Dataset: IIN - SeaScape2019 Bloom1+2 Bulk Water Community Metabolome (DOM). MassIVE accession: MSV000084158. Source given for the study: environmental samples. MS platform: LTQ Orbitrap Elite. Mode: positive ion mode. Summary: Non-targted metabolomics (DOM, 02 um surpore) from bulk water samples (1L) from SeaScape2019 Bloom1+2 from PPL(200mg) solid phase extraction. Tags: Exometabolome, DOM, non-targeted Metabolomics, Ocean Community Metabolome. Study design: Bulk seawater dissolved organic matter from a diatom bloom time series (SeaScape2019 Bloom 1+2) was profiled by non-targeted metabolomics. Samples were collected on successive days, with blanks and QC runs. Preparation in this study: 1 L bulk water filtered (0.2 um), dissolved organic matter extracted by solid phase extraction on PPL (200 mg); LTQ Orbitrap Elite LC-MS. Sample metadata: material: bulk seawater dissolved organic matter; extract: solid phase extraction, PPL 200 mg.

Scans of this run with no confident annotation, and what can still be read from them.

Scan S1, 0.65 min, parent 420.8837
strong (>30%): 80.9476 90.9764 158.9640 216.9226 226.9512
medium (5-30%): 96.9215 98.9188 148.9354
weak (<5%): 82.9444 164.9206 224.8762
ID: Reads as inorganic or metal-containing ion.

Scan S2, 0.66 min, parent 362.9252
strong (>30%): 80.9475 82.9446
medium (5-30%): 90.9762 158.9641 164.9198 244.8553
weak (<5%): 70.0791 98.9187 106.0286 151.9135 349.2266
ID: Reads as inorganic or metal-containing ion.

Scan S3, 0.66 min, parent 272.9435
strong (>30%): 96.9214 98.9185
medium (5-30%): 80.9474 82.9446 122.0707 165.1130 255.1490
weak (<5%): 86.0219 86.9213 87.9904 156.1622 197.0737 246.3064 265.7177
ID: Reads as inorganic or metal-containing ion.

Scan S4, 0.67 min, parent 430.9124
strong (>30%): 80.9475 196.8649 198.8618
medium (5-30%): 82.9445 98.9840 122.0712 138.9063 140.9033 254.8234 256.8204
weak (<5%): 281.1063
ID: Reads as inorganic or metal-containing ion.

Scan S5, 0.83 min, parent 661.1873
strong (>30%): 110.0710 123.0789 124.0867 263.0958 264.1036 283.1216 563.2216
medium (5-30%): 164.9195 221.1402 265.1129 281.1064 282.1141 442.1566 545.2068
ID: Fragments with one fitting formula: 124.0867 C6H10N3+, 110.0710 C5H8N3+.

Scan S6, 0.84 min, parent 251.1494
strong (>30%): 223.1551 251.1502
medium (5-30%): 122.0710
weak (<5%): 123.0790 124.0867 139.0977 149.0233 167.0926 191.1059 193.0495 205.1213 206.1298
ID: Likely formula C12H18N4O2 ([M+H]+, ion C12H19N4O2+). This scan alone may not settle the call.
Possible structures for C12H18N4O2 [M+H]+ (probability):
CC(=CCCO)N(C=O)Cc1cnc(C)nc1N (0.24)
CCC(=O)C(C)N(C=O)Cc1cnc(C)nc1N (in silico) (0.05)
not listed (0.71)
Fragment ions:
m/z 251.1502 precursor
m/z 223.1551 C11H19N4O+
m/z 167.0926 C7H11N4O+
m/z 139.0977 C6H11N4+
m/z 124.0867 C6H10N3+
m/z 122.0710 C6H8N3+

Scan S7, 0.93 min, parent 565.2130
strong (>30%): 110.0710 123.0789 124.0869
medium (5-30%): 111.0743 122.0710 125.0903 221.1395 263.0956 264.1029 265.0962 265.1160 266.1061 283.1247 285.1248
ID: Fragments with one fitting formula: 124.0869 C6H10N3+, 122.0710 C6H8N3+, 110.0710 C5H8N3+.

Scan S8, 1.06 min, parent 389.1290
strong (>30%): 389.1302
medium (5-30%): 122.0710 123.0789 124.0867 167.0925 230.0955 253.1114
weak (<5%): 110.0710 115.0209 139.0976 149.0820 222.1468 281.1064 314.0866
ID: Candidate ion formulas, none certain: C15H25N4O4S2+ 0.45. Fragments with one fitting formula: 167.0925 C7H11N4O+, 149.0820 C7H9N4+, 139.0976 C6H11N4+, 124.0867 C6H10N3+, 122.0710 C6H8N3+, 110.0710 C5H8N3+.

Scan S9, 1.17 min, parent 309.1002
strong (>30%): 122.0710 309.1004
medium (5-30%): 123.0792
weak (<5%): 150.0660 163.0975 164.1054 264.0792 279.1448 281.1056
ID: [M+H]+ of C13H16N4O3S; best candidate, uncertain: cycotiamine, CC(=C1CCOC(=O)S1)N(C=O)Cc1cnc(C)nc1N.
Possible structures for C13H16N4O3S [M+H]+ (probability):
cycotiamine, CC(=C1CCOC(=O)S1)N(C=O)Cc1cnc(C)nc1N (0.53)
not listed (0.47)
Fragment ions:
m/z 309.1004 precursor
m/z 281.1056 C12H17N4O2S+
m/z 163.0975 C8H11N4+
m/z 150.0660 C7H8N3O+
m/z 123.0792 C8H11O+
m/z 122.0710 C6H8N3+

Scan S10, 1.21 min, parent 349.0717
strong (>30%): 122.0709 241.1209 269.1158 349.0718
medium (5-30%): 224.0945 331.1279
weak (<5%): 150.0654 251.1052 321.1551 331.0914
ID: Precursor loses SO3 to 269.1158. Fragments with one fitting formula: 122.0709 C6H8N3+.

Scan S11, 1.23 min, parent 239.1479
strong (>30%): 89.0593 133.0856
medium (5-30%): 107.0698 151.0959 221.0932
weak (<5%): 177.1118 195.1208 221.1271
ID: Likely pentaethylene glycol, OCCOCCOCCOCCOCCO (C10H22O6, [M+H]+). Class: Organooxygen compounds.
Possible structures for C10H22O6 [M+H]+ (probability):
pentaethylene glycol, OCCOCCOCCOCCOCCO (0.75)
not listed (0.25)
Fragment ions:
m/z 177.1118 C8H17O4+ (*CCOCCOCCOCCO)
m/z 151.0959 C6H15O4+ (*OCCOCCOCCO)
m/z 133.0856 C6H13O3+ (*CCOCCOCCO)
m/z 107.0698 C4H11O3+ (*OCCOCCO)
m/z 89.0593 C4H9O2+ (*CCOCCO)

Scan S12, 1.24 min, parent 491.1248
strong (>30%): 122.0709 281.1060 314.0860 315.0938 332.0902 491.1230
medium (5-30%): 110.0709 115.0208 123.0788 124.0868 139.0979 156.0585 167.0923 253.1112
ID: Precursor loses C6H8O6 to 315.0938. Fragments with one fitting formula: 167.0923 C7H11N4O+, 124.0868 C6H10N3+, 122.0709 C6H8N3+, 110.0709 C5H8N3+.

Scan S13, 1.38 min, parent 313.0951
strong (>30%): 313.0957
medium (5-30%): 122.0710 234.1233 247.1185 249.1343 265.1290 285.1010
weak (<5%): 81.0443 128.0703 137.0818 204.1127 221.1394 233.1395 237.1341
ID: Candidate ion formulas, none certain: C12H17N4O4S+ 0.62. If right, neutral C12H16N4O4S, [M+H]+. Assuming C12H17N4O4S+: peaks explained: 285.1010 C11H17N4O3S+, 265.1290 C12H17N4O3+, 249.1343 C12H17N4O2+, 247.1185 C12H15N4O2+, 237.1341 C11H17N4O2+, 234.1233 C12H16N3O2+, 233.1395 C12H17N4O+, 221.1394 C11H17N4O+, 204.1127 C11H14N3O+, 137.0818 C6H9N4+, 128.0703 C6H10NO2+, 122.0710 C6H8N3+, 81.0443 C4H5N2+. Precursor loses CO to 285.1010, SO3 to 233.1395.

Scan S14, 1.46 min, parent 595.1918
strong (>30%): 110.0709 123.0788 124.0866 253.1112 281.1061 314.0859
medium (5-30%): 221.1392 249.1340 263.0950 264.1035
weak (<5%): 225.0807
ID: Fragments with one fitting formula: 124.0866 C6H10N3+, 110.0709 C5H8N3+.

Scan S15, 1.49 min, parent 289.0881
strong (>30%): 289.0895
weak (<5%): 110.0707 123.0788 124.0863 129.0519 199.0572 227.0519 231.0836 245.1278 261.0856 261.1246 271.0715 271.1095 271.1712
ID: Tentative composition C10H18NaO8+. This scan alone may not settle the call.
Fragment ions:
m/z 289.0895 precursor
m/z 231.0836 C8H16NaO6+
m/z 227.0519 C8H12NaO6+
m/z 199.0572 C7H12NaO5+
m/z 129.0519 C4H10NaO3+

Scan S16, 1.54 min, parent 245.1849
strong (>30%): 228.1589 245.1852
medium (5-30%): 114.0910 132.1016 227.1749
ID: Likely N-(6-aminohexanoyl)-6-aminohexanoic acid, NCCCCCC(=O)NCCCCCC(=O)O (C12H24N2O3, [M+H]+). Class: Fatty Acyls.
Possible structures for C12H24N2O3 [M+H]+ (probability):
N-(6-aminohexanoyl)-6-aminohexanoic acid, NCCCCCC(=O)NCCCCCC(=O)O (0.73)
not listed (0.27)
Fragment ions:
m/z 245.1852 precursor
m/z 228.1589 C12H22NO3+
m/z 227.1749 C12H23N2O2+
m/z 132.1016 C6H14NO2+ (*NCCCCCC(=O)O)
m/z 114.0910 C6H12NO+ (*C(=O)CCCCCN)

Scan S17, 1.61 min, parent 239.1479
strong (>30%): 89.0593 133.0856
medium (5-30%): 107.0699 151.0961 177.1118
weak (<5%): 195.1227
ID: Likely pentaethylene glycol, OCCOCCOCCOCCOCCO (C10H22O6, [M+H]+). Class: Organooxygen compounds.
Possible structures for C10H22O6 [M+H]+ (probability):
pentaethylene glycol, OCCOCCOCCOCCOCCO (0.76)
not listed (0.24)
Fragment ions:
m/z 195.1227 C8H19O5+
m/z 177.1118 C8H17O4+ (*CCOCCOCCOCCO)
m/z 151.0961 C6H15O4+ (*OCCOCCOCCO)
m/z 133.0856 C6H13O3+ (*CCOCCOCCO)
m/z 107.0699 C4H11O3+ (*OCCOCCO)
m/z 89.0593 C4H9O2+ (*CCOCCO)

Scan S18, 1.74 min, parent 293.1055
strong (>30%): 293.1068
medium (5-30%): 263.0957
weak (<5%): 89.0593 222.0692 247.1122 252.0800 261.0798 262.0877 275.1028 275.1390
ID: Candidate ion formulas, none certain: C13H17N4O2S+ 0.79. If right, neutral C13H16N4O2S, [M+H]+. Assuming C13H17N4O2S+: main product ions: 263.0957 C12H15N4OS+, 261.0798 C12H13N4OS+, 252.0800 C11H14N3O2S+, 222.0692 C10H12N3OS+. Precursor loses CH2O to 263.0957.

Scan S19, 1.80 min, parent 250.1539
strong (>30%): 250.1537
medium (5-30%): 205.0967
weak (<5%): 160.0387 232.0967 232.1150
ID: Candidate ion formulas, none certain: C13H20N3O2+ 0.34. Precursor loses C2H7N to 205.0967.

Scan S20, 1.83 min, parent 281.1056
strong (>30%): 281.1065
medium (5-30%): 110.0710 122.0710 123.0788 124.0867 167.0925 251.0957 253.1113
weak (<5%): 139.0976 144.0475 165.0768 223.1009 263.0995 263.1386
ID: Candidate ion formulas, none certain: C12H17N4O2S+ 0.81. If right, neutral C12H16N4O2S, [M+H]+. Assuming C12H17N4O2S+: peaks explained: 253.1113 C11H17N4OS+, 251.0957 C11H15N4OS+, 223.1009 C10H15N4S+, 167.0925 C7H11N4O+, 165.0768 C7H9N4O+, 144.0475 C6H10NOS+, 139.0976 C6H11N4+, 124.0867 C6H10N3+, 122.0710 C6H8N3+, 110.0710 C5H8N3+. Precursor loses CO to 253.1113, CH2O to 251.0957.

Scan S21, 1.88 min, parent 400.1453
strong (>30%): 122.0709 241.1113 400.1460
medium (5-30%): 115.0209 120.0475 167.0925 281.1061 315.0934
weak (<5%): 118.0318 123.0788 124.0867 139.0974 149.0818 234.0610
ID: Fragments with one fitting formula: 167.0925 C7H11N4O+, 149.0818 C7H9N4+, 122.0709 C6H8N3+.

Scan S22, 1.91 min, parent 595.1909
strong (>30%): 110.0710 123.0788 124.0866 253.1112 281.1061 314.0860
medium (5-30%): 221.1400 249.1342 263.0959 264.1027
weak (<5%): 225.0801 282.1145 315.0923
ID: Fragments with one fitting formula: 124.0866 C6H10N3+, 110.0710 C5H8N3+.

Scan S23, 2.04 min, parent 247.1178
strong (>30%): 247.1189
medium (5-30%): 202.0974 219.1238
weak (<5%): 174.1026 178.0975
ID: Likely formula C12H14N4O2 ([M+H]+, ion C12H15N4O2+).
Fragment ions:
m/z 247.1189 precursor
m/z 219.1238 C11H15N4O+
m/z 202.0974 C11H12N3O+
m/z 178.0975 C9H12N3O+
m/z 174.1026 C10H12N3+

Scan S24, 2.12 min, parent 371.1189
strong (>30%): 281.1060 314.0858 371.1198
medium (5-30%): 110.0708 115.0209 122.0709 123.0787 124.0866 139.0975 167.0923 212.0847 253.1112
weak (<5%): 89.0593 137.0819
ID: Candidate ion formulas, none certain: C15H23N4O3S2+ 0.28. Fragments with one fitting formula: 167.0923 C7H11N4O+, 139.0975 C6H11N4+, 137.0819 C6H9N4+, 124.0866 C6H10N3+, 122.0709 C6H8N3+, 110.0708 C5H8N3+, 89.0593 C4H9O2+.

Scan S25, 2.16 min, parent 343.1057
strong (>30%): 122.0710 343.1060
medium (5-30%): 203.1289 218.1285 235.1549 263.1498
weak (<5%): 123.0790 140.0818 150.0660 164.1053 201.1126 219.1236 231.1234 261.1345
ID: Candidate ion formulas, none certain: C13H19N4O5S+ 0.32. Precursor loses SO3 to 263.1498. Fragments with one fitting formula: 122.0710 C6H8N3+.

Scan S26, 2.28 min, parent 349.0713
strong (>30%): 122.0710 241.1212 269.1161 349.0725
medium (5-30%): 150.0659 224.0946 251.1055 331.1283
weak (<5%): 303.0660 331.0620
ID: Candidate ion formulas, none certain: C12H18ClN4O4S+ 0.16. Precursor loses SO3 to 269.1161. Fragments with one fitting formula: 122.0710 C6H8N3+.

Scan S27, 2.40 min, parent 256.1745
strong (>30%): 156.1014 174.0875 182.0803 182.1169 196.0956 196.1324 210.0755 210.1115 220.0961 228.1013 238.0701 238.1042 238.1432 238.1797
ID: Unassigned.

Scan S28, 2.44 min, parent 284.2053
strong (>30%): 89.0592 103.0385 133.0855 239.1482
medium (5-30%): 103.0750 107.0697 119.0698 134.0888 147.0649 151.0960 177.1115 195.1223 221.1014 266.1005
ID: Likely formula C12H26O6 ([M+NH4]+, ion C12H30NO6+).
Fragment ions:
m/z 239.1482 C10H23O6+
m/z 195.1223 C8H19O5+
m/z 151.0960 C6H15O4+
m/z 147.0649 C6H11O4+
m/z 133.0855 C6H13O3+
m/z 119.0698 C5H11O3+
m/z 107.0697 C4H11O3+
m/z 103.0750 C5H11O2+
m/z 103.0385 C4H7O3+
m/z 89.0592 C4H9O2+

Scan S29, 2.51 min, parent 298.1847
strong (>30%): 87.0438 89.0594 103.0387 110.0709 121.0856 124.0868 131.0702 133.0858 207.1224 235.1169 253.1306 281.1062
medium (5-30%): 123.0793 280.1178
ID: Likely formula C12H24O7 ([M+NH4]+, ion C12H28NO7+).
Possible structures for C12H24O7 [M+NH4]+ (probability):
CCOC(=O)COCCOCCOCCOCCO (0.26)
not listed (0.74)
Fragment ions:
m/z 235.1169 C10H19O6+
m/z 207.1224 C9H19O5+
m/z 133.0858 C6H13O3+
m/z 131.0702 C6H11O3+
m/z 123.0793 C8H11O+
m/z 121.0856 C5H13O3+
m/z 103.0387 C4H7O3+
m/z 89.0594 C4H9O2+
m/z 87.0438 C4H7O2+
